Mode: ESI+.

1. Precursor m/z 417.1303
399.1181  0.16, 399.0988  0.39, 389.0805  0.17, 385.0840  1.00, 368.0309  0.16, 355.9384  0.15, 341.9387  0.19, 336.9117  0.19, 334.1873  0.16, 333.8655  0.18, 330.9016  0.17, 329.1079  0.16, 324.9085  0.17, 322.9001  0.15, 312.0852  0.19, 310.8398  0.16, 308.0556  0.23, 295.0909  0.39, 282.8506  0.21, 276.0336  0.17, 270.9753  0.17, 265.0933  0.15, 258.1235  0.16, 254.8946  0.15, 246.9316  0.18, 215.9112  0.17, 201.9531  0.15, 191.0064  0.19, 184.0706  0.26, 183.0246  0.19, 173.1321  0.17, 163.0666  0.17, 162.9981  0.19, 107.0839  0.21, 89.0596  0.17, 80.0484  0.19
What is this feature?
Losses from the precursor: H2O to 399.1181. By mass alone: 89.0596 C4H9O2+. Ranked ion formulas (unconfirmed): C20H21N2O8+, score 0.19. Eluted at 631 s.

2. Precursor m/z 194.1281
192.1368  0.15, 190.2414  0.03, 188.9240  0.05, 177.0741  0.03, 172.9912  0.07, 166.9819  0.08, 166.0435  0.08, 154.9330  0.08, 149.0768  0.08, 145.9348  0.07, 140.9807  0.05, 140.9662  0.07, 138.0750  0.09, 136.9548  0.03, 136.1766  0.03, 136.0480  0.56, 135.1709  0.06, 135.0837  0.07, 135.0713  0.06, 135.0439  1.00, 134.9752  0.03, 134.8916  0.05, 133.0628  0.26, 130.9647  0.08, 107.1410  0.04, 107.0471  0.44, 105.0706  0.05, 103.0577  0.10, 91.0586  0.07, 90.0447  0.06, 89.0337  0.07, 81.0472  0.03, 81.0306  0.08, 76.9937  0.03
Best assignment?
The ion is C10H16N3O+. This scan alone may not settle the call. Eluted at 738 s.

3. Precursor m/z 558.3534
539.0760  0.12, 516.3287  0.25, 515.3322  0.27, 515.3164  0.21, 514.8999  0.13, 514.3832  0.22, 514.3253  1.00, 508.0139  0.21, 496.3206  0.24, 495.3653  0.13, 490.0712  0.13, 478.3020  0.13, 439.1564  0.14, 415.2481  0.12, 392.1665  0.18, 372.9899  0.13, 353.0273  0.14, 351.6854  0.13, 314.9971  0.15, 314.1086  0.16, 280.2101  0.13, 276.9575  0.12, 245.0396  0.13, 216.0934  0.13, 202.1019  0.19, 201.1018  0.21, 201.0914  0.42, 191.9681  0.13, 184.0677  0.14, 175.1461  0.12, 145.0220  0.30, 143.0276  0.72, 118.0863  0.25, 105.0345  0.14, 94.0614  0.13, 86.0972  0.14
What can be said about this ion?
By mass alone: 118.0863 C5H12NO2+, 86.0972 C5H12N+. Eluted at 547 s.
